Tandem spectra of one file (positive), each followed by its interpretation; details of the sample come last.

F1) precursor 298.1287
67.0543 / 10 (C5H7+)
81.0699 / 19 (C6H9+)
95.0855 / 17 (C7H11+)
109.1012 / 12 (C8H13+)
139.0729 / 9
148.0392 / 12 (C8H6NO2+)
176.0706 / 19 (C10H10NO2+)
192.0652 / 10 (C10H10NO3+)
208.0967 / 59 (C11H14NO3+ loss of C3H6O3)
239.1430 / 34
257.0420 / 100
258.0453 / 10
279.2318 / 10
280.1191 / 21 (C14H18NO5+ loss of H2O)
Interpretation: Best ion formula, uncertain: C14H20NO6+. (p = 0.81). Observed at 266 s.

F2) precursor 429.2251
93.0699 / 1
95.0856 / 1
121.0648 / 3 (C8H9O+)
150.0550 / 2
163.0365 / 4 (C7H8NaO3+)
167.0704 / 1
173.0963 / 1
229.1564 / 7 (C14H22NaO+)
289.1774 / 36 (C16H26NaO3+)
290.1810 / 4
351.1939 / 1
369.2035 / 13 (C21H30NaO4+ loss of C2H4O2)
370.2068 / 2
429.2254 / 100 (C23H34NaO6+ precursor)
Interpretation: Likely formula C23H34O6 ([M+Na]+, ion C23H34NaO6+). (p = 0.85). Observed at 263 s.

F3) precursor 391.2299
74.0237 / 9 (C2H4NO2+)
95.0855 / 5 (C7H11+)
177.0883 / 100 (C7H9N6+)
178.0923 / 5
207.0989 / 83 (C8H11N6O+)
208.1022 / 5
248.2372 / 14
266.2480 / 12
283.1513 / 32
294.2426 / 8
312.2531 / 26
313.2564 / 8
330.2637 / 7
372.2739 / 5
Interpretation: Likely formula C15H30N6O6 ([M+H]+, ion C15H31N6O6+). This scan alone may not settle the call. (p = 0.70). Observed at 261 s.

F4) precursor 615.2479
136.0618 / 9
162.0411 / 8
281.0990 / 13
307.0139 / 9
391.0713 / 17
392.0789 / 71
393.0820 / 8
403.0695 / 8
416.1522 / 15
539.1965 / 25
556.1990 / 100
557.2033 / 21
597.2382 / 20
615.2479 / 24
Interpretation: Mass differences fit H2O to 597.2382. Fragments with one fitting formula: 162.0411 C6H4N5O+, 136.0618 C5H6N5+. Observed at 276 s.

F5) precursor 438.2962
70.0652 / 28 (C4H8N+)
86.0964 / 100 (C5H12N+)
100.1121 / 5 (C6H14N+)
121.0648 / 4
130.0652 / 16 (C9H8N+)
131.0687 / 9
184.1333 / 49 (C10H18NO2+)
185.1367 / 3
212.1282 / 65 (C11H18NO3+)
213.1314 / 5
297.2170 / 4
325.2120 / 5 (C17H29N2O4+)
355.1649 / 3
438.2957 / 17 (C23H40N3O5+ precursor)
Interpretation: Likely formula C23H39N3O5 ([M+H]+, ion C23H40N3O5+). Class: Peptidomimetics. (p = 0.82). Observed at 264 s.

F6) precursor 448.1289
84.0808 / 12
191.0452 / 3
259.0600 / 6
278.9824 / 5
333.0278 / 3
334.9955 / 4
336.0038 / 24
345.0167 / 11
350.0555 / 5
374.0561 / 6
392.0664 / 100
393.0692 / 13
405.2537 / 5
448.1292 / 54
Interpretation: Likely metal adduct ion. (p = 0.50). Observed at 269 s.

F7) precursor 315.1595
67.0544 / 23 (C5H7+)
81.0700 / 45 (C6H9+)
95.0856 / 60 (C7H11+)
109.1012 / 38 (C8H13+)
173.0962 / 22 (C12H13O+)
195.1171 / 36 (C15H15+)
213.1275 / 68 (C15H17O+)
215.1067 / 22 (C14H15O2+)
231.1380 / 37 (C15H19O2+ loss of C4H4O2)
255.1378 / 48 (C17H19O2+ loss of C2H4O2)
261.2214 / 27
273.1483 / 30 (C17H21O3+ loss of C2H2O)
279.2319 / 100
315.1595 / 33 (C19H23O4+ precursor)
Interpretation: Best ion formula, uncertain: C19H23O4+. (p = 0.83). Observed at 273 s.

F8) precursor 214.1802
57.0702 / 10 (C4H9+)
67.0180 / 15 (C4H3O+)
69.0700 / 10 (C5H9+)
81.0699 / 23 (C6H9+)
83.0855 / 10 (C6H11+)
85.0648 / 15 (C5H9O+)
95.0855 / 50 (C7H11+)
97.0648 / 18 (C6H9O+)
109.1012 / 11 (C8H13+)
125.0597 / 47
143.0703 / 25
161.1324 / 26 (C12H17+ loss of 2 H2O + NH3)
172.0968 / 100
179.1430 / 16 (C12H19O+ loss of H2O + NH3)
Interpretation: The ion is C12H24NO2+. (p = 0.99). Observed at 270 s.

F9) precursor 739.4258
71.0493 / 43 (C4H7O+)
85.0285 / 100 (C4H5O2+)
85.0648 / 9 (C5H9O+)
109.1013 / 9 (C8H13+)
113.0598 / 8 (C6H9O2+)
129.0547 / 46 (C6H9O3+)
147.0652 / 19 (C6H11O4+)
147.1169 / 10 (C11H15+)
157.1013 / 18 (C12H13+)
253.1952 / 71 (C19H25+)
254.1988 / 9
271.2058 / 24 (C19H27O+)
579.3162 / 9 (C31H47O10+)
721.4150 / 17 (C39H61O12+ loss of H2O)
Interpretation: Tentatively CC1OC(OC2C(OC3CCC4(C)C(=CCC5C4CCC4(C)C5CC5OC6(CCC(CO)CO6)C(C)C54)C3)OC(CO)C(O)C2O)C(O)C(O)C1O or a related isomer (C39H62O13, [M+H]+). (p = 0.52). Observed at 278 s.

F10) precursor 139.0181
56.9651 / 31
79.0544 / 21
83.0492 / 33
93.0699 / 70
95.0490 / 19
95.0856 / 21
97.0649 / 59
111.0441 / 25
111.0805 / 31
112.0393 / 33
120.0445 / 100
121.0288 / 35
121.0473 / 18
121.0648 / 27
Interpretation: Probably not a sample metabolite as such: calcium adduct ion, CaC4H7N2O+. This scan alone may not settle the call. (p = 0.77). Observed at 279 s.

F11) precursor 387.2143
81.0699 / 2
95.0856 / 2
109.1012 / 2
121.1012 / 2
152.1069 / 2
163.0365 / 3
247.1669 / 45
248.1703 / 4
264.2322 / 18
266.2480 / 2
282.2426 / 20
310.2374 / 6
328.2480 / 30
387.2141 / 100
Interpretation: Best ion formula, uncertain: C21H32NaO5+. This scan alone may not settle the call. Observed at 265 s.

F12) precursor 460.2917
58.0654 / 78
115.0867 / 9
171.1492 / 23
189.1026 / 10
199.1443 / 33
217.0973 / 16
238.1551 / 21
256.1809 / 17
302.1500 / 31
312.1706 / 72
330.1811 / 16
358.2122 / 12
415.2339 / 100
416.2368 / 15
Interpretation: Mass differences fit C2H7N to 415.2339. Fragments with one fitting formula: 171.1492 C9H19N2O+, 115.0867 C5H11N2O+, 58.0654 C3H8N+. Candidate ion formulas, none certain: C24H38N5O4+ 0.37. Observed at 274 s.

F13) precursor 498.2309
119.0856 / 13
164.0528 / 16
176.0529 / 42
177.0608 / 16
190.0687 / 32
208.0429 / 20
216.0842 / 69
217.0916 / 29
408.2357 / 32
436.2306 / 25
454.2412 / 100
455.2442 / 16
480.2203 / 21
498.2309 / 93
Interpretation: Mass differences fit H2O to 480.2203, CO2 to 454.2412. Candidate ion formulas, none certain: C28H36NO5S+ 0.89. If C28H36NO5S+: fragments: 480.2203 C28H34NO4S+, 454.2412 C27H36NO3S+, 436.2306 C27H34NO2S+, 408.2357 C26H34NOS+, 216.0842 C13H14NS+, 208.0429 C10H10NO2S+, 190.0687 C11H12NS+, 176.0529 C10H10NS+, 164.0528 C9H10NS+, 119.0856 C9H11+. Observed at 272 s.

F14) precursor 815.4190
387.2143 / 2
401.1935 / 25 (C21H30NaO6+)
402.1971 / 3
403.1786 / 2
404.1823 / 2
409.2199 / 1
419.2046 / 1
421.1901 / 1
422.1936 / 2
437.2157 / 100
438.2186 / 16
768.4030 / 2
769.4081 / 1
Interpretation: Best ion formula, uncertain: C42H64NaO14+. This scan alone may not settle the call. (p = 0.77). Observed at 275 s.

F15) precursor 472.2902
81.0699 / 15 (C6H9+)
84.0808 / 12 (C5H10N+)
101.0234 / 18 (C4H5O3+)
102.0914 / 12 (C5H12NO+)
115.0390 / 9 (C5H7O3+)
123.1168 / 42 (C9H15+)
145.0495 / 6 (C6H9O4+)
159.0652 / 21 (C7H11O4+)
201.1121 / 12 (C10H17O4+)
216.1231 / 100 (C10H18NO4+)
217.1266 / 6
258.1700 / 81 (C13H24NO4+)
259.1732 / 6
472.2908 / 62 (C24H42NO8+ precursor)
Interpretation: Best ion formula, uncertain: C24H42NO8+. This scan alone may not settle the call. (p = 0.77). Observed at 271 s.

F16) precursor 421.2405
177.0883 / 100 (C7H9N6+)
178.0924 / 4
193.1200 / 1
207.0990 / 90 (C8H11N6O+)
208.1022 / 5
253.1409 / 6
269.1352 / 1
283.1514 / 48
284.1538 / 4
301.1619 / 6 (C11H21N6O4+)
329.1931 / 6 (C13H25N6O4+ loss of C3H8O3)
359.2031 / 2
377.2149 / 2
378.2222 / 1
Interpretation: Likely COCOCN(COC)c1nc(N(COC)COC)nc(N(COC)COC)n1 (C16H32N6O7, [M+H]+). (p = 0.76). Observed at 271 s.
Ranked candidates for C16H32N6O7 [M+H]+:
76% COCOCN(COC)c1nc(N(COC)COC)nc(N(COC)COC)n1
24% something else

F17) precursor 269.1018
57.0338 / 9 (C3H5O+)
67.0544 / 10 (C5H7+)
69.0336 / 14 (C4H5O+)
81.0699 / 21 (C6H9+)
93.0699 / 8 (C7H9+)
95.0855 / 18 (C7H11+)
99.0441 / 14 (C5H7O2+)
107.0491 / 100 (C7H7O+)
109.1012 / 10 (C8H13+)
121.1012 / 11
133.0648 / 25 (C9H9O+)
161.0597 / 53 (C10H9O2+)
223.0867 / 9
251.0833 / 9
Interpretation: Best ion formula, uncertain: C13H17O6+. (p = 0.82). Observed at 266 s.

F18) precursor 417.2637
81.0700 / 41 (C6H9+)
83.0492 / 33 (C5H7O+)
93.0699 / 100 (C7H9+)
95.0856 / 53 (C7H11+)
107.0856 / 40 (C8H11+)
113.0961 / 30 (C7H13O+)
119.0856 / 33 (C9H11+)
121.1012 / 31
133.1012 / 29 (C10H13+)
159.1168 / 41 (C12H15+)
348.0927 / 65
349.0994 / 45
381.2428 / 41 (C25H33O3+ loss of 2 H2O)
399.2544 / 38 (C25H35O4+ loss of H2O)
Interpretation: Likely formula C25H36O5 ([M+H]+, ion C25H37O5+). (p = 0.75). Observed at 263 s.

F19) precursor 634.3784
100.1121 / 11 (C6H14N+)
164.1071 / 6 (C10H14NO+)
184.1333 / 4 (C10H18NO2+)
192.1019 / 6 (C11H14NO2+)
212.1282 / 7 (C11H18NO3+)
264.1683 / 4 (C12H23N3NaO2+)
319.1990 / 7 (C16H28N2NaO3+)
365.2048 / 3 (C17H30N2NaO5+)
378.2361 / 24
379.2392 / 2
474.2937 / 4
520.3109 / 4 (C24H43N5NaO6+)
559.3461 / 8 (C28H48N4NaO6+ loss of C2H5NO2)
634.3781 / 100 (C30H53N5NaO8+ precursor)
Interpretation: Likely formula C30H53N5O8 ([M+Na]+, ion C30H53N5NaO8+). (p = 0.81). Observed at 274 s.

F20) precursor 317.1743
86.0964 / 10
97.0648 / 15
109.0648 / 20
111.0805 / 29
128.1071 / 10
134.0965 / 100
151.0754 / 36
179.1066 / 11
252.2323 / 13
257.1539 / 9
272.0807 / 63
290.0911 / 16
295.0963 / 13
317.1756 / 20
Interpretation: Likely formula C19H24O4 ([M+H]+, ion C19H25O4+). Observed at 263 s.

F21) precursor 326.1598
69.0336 / 5 (C4H5O+)
84.0808 / 4
86.0964 / 33 (C5H12N+)
91.0542 / 19 (C7H7+)
111.0441 / 7 (C6H7O2+)
117.0698 / 5 (C9H9+)
145.0648 / 7 (C10H9O+)
173.0597 / 88 (C11H9O2+)
174.0631 / 6
193.0862 / 3
203.0703 / 3
221.0808 / 100 (C12H13O4+)
222.0841 / 7
233.1649 / 12
Interpretation: Best ion formula, uncertain: C16H24NO6+. (p = 0.87). Observed at 257 s.

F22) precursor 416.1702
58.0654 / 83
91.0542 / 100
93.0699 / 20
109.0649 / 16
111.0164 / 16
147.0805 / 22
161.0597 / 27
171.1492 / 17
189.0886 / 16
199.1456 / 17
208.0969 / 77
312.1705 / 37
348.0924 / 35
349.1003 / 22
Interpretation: Fragments with one fitting formula: 171.1492 C9H19N2O+, 109.0649 C7H9O+, 93.0699 C7H9+, 91.0542 C7H7+, 58.0654 C3H8N+. Commonly read as 91.0542 (benzyl or tropylium), though other structures fit. Observed at 266 s.

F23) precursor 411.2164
93.0700 / 58 (C7H9+)
95.0856 / 31 (C7H11+)
119.0856 / 20 (C9H11+)
121.0649 / 29 (C8H9O+)
139.0755 / 21 (C8H11O2+)
157.1012 / 22 (C12H13+)
173.0962 / 20 (C12H13O+)
189.1639 / 23 (C14H21+)
227.1433 / 33 (C16H19O+)
329.2132 / 47
347.2232 / 100
348.2256 / 33
369.2021 / 32
393.2071 / 19 (C25H29O4+ loss of H2O)
Interpretation: Likely formula C25H30O5 ([M+H]+, ion C25H31O5+). (p = 0.82). Observed at 281 s.
Ranked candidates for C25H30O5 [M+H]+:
13% Spirocurvulaide, CC(C=CC(=O)O)=CC(C)=CC1CC2(C=C3CC(C)C(=O)C(C)C31)OC(C)=CC2=O
87% something else

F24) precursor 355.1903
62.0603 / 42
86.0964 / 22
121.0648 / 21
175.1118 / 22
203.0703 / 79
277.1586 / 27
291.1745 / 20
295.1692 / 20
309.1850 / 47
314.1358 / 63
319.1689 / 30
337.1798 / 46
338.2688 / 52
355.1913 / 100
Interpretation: Mass differences fit H2O to 337.1798, 2 H2O to 319.1689, CH2O2 to 309.1850, C2H4O2 to 295.1692. Fragments with one fitting formula: 121.0648 C8H9O+, 86.0964 C5H12N+, 62.0603 C2H8NO+. Commonly read as 86.0964 (leucine or isoleucine immonium), though other structures fit. Observed at 268 s.

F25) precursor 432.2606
58.0654 / 90 (C3H8N+)
171.1491 / 26 (C9H19N2O+)
199.1444 / 33 (C10H19N2O2+)
210.0761 / 21 (C10H12NO4+)
217.0970 / 23 (C12H13N2O2+)
238.1549 / 23 (C12H20N3O2+)
256.1811 / 25 (C16H22N3+)
271.2057 / 22 (C19H27O+)
302.1500 / 34 (C16H20N3O3+)
312.1706 / 88 (C18H22N3O2+)
330.1814 / 21 (C18H24N3O3+)
358.0378 / 25
415.0587 / 22
415.2339 / 100 (C22H31N4O4+ loss of NH3)
Interpretation: Tentatively Tentoxin, CC(C)CC1NC(=O)C(C)N(C)C(=O)CNC(=O)C(=Cc2ccccc2)N(C)C1=O or a related isomer (C22H30N4O4, [M+NH4]+). Class: Carboxylic acids and derivatives. (p = 0.64). Observed at 275 s.
Ranked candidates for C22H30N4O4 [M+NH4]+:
64% Tentoxin, CC(C)CC1NC(=O)C(C)N(C)C(=O)CNC(=O)C(=Cc2ccccc2)N(C)C1=O
36% something else

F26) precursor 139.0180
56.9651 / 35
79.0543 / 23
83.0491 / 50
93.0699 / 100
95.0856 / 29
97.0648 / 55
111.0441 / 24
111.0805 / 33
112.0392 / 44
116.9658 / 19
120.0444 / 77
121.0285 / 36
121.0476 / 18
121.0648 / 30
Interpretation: Probably not a sample metabolite as such: calcium adduct ion, CaC4H7N2O+. This scan alone may not settle the call. (p = 0.77). Observed at 259 s.

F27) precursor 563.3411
86.0964 / 8 (C5H12N+)
212.1281 / 7 (C11H18NO3+)
251.1366 / 11 (C11H20N2NaO3+)
252.1206 / 20 (C11H19NNaO4+)
351.1886 / 9
362.2050 / 12 (C17H29N3NaO4+)
365.2044 / 100
366.2077 / 10
416.2882 / 15 (C22H39N3NaO3+)
460.2781 / 99 (C23H39N3NaO5+)
461.2813 / 13
474.2938 / 8 (C24H41N3NaO5+ loss of C3H7NO2)
478.2886 / 32 (C23H41N3NaO6+ loss of C4H7NO)
563.3411 / 59 (C27H48N4NaO7+ precursor)
Interpretation: Likely formula C27H48N4O7 ([M+Na]+, ion C27H48N4NaO7+). (p = 0.81). Observed at 276 s.

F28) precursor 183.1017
55.0545 / 4 (C4H7+)
67.0543 / 2 (C5H7+)
83.0491 / 3 (C5H7O+)
95.0491 / 3 (C6H7O+ loss of C4H8O2)
95.0856 / 3 (C7H11+ loss of C3H4O3)
111.0441 / 12 (C6H7O2+ loss of C4H8O)
119.0855 / 3 (C9H11+ loss of CH2O2 + H2O)
123.0441 / 12 (C7H7O2+ loss of C3H8O)
123.0803 / 3 (C8H11O+ loss of C2H4O2)
125.0598 / 8 (C7H9O2+ loss of C3H6O)
139.0754 / 10 (C8H11O2+ loss of C2H4O)
165.0910 / 11 (C10H13O2+ loss of H2O)
167.0703 / 5 (C9H11O3+ loss of CH4)
183.1016 / 100 (C10H15O3+ precursor)
Interpretation: Likely formula C10H14O3 ([M+H]+, ion C10H15O3+). (p = 0.87). Observed at 269 s.

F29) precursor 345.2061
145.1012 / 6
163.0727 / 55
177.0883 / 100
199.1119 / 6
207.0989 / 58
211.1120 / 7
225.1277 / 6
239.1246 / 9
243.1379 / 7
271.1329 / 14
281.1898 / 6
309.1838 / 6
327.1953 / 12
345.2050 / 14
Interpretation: The ion is C21H29O4+. Much of the strong signal is not assigned to this ion. Observed at 262 s.

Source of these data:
Sample origin: Alternaria
MS platform: Q Exactive
Sample: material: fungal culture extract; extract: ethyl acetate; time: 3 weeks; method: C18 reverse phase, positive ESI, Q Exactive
Study: Chemical and Genetic Fungal Diversity
Tags: LCMS, ALTERNARIA
